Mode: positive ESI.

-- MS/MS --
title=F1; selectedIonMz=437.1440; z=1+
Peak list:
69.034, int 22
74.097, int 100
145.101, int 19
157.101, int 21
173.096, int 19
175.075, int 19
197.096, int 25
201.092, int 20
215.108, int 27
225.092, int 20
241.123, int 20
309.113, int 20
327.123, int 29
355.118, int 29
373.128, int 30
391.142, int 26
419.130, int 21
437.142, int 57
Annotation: Ion formula probably C21H25O10+. (p = 0.84). RT 225 s.
Peaks:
  69.034: C4H5O+
  145.101: C11H13+
  157.101: C12H13+
  173.096: C12H13O+
  175.075: C11H11O2+
  197.096: C14H13O+
  201.092: C13H13O2+
  215.108: C14H15O2+
  225.092: C15H13O2+
  241.123: C16H17O2+ (loss of C5H8O8)
  309.113: C19H17O4+ (loss of C2H8O6)
  327.123: C19H19O5+ (loss of C2H6O5)
  355.118: C20H19O6+ (loss of CH6O4)
  373.128: C20H21O7+ (loss of CH2O2 + H2O)
  437.142: C21H25O10+ precursor

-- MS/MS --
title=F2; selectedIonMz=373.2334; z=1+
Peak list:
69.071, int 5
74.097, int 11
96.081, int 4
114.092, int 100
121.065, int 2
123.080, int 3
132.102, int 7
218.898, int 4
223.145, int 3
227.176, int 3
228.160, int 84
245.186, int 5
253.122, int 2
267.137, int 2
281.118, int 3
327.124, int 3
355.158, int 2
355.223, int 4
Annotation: Tentatively O=C(O)CCCCCNC(=O)CCCCC(=O)NCCCCCC(=O)O or a related isomer (C18H32N2O6, [M+H]+). (p = 0.50). RT 226 s.
Peaks:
  69.071: C5H9+
  74.097: C4H12N+
  96.081: C6H10N+
  114.092: C6H12NO+
  132.102: C6H14NO2+
  228.160: C12H22NO3+ (loss of C6H11NO3)
  245.186: C12H25N2O3+ (loss of C6H8O3)
Structure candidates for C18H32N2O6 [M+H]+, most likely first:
  10% O=C(O)CCCCCNC(=O)CCCCC(=O)NCCCCCC(=O)O
  90% other

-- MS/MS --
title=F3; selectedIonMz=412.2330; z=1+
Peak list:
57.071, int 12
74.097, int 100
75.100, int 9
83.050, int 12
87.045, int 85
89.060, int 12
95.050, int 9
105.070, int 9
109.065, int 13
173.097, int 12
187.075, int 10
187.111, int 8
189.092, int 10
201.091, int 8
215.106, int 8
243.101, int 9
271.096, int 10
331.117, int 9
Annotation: Ion formula probably C21H34NO7+. (p = 0.84). RT 229 s.
Peaks:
  57.071: C4H9+
  74.097: C4H12N+
  83.050: C5H7O+
  87.045: C4H7O2+
  89.060: C4H9O2+
  95.050: C6H7O+
  105.070: C8H9+
  109.065: C7H9O+
  173.097: C12H13O+
  187.075: C12H11O2+
  187.111: C13H15O+
  189.092: C12H13O2+
  201.091: C13H13O2+
  215.106: C14H15O2+ (loss of C7H19NO5)

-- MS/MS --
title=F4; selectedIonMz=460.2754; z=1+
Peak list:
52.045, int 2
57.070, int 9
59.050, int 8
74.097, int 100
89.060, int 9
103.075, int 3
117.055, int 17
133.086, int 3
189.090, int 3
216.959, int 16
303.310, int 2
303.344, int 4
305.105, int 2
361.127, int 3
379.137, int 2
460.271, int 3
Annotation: Ion formula probably C19H42NO11+. (p = 0.79). RT 231 s.
Peaks:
  57.070: C4H9+
  59.050: C3H7O+
  89.060: C4H9O2+
  117.055: C5H9O3+
  460.271: C19H42NO11+ precursor

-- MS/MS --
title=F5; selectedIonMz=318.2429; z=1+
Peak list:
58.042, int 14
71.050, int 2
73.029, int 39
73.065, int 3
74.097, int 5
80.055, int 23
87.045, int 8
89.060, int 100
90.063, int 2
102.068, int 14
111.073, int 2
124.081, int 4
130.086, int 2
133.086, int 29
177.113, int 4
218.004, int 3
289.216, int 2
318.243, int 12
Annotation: Ion formula probably C20H32NO2+. (p = 0.81). RT 242 s.
Peaks:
  73.029: C3H5O2+
  74.097: C4H12N+
  87.045: C4H7O2+
  318.243: C20H32NO2+ precursor

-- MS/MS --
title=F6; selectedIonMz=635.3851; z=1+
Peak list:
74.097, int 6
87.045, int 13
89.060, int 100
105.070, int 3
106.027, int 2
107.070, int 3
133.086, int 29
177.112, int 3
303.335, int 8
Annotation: [M+H]+ of C28H58O15, probably HO-PEG14-OH, OCCOCCOCCOCCOCCOCCOCCOCCOCCOCCOCCOCCOCCOCCO. Class: Organooxygen compounds. (p = 0.82). RT 244 s.
Peaks:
  87.045: C4H7O2+
  89.060: C4H9O2+
  133.086: C6H13O3+
Structure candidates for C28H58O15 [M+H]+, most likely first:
  82% HO-PEG14-OH, OCCOCCOCCOCCOCCOCCOCCOCCOCCOCCOCCOCCOCCOCCO
  18% other

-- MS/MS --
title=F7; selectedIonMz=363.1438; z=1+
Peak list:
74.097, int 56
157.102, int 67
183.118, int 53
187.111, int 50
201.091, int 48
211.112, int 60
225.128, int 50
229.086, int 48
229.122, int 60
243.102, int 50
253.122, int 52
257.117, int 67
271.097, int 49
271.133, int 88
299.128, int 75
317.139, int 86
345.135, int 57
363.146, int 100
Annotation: Ion C19H23O7+, likely [M+H]+ of C19H22O7; structure open. (p = 0.92). RT 245 s.
Peaks:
  157.102: C12H13+
  183.118: C14H15+ (loss of C5H8O7)
  187.111: C13H15O+ (loss of C6H8O6)
  201.091: C13H13O2+ (loss of C6H10O5)
  211.112: C15H15O+ (loss of C4H8O6)
  225.128: C16H17O+ (loss of C3H6O6)
  229.086: C14H13O3+ (loss of C5H10O4)
  229.122: C15H17O2+ (loss of C4H6O5)
  243.102: C15H15O3+ (loss of C4H8O4)
  253.122: C17H17O2+ (loss of C2H6O5)
  257.117: C16H17O3+ (loss of C3H6O4)
  271.097: C16H15O4+ (loss of C3H8O3)
  299.128: C18H19O4+ (loss of CH2O2 + H2O)
  317.139: C18H21O5+ (loss of CH2O2)
  345.135: C19H21O6+ (loss of H2O)
  363.146: C19H23O7+ precursor
Structure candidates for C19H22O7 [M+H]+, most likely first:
  12% Nagilactone C, CC(C)c1oc(=O)cc2c1C(O)C1OC(=O)C3(C)C(O)C4OC4C2(C)C13
  88% other

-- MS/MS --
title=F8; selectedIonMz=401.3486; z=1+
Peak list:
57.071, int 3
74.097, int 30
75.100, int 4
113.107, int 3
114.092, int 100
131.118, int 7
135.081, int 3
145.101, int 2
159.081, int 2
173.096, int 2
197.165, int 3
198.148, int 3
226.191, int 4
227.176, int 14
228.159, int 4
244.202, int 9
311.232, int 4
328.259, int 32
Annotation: Fragments with one fitting formula: 131.118 C6H15N2O+, 114.092 C6H12NO+, 74.097 C4H12N+. Tentative formulas, best first: C21H45N4O3+ 0.12. RT 248 s.

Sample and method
Source given for the study: environmental samples
Acquired on: Q Exactive HF
Preparation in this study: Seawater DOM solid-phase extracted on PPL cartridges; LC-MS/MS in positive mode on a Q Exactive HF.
Sample metadata: extract: PPL solid-phase extraction; setting: incubation experiment E3; material: seawater dissolved organic matter; method: LC-MS/MS positive mode, Q Exactive HF
Study: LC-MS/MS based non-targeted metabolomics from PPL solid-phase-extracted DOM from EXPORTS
Keywords: DOM, LC-MS/MS
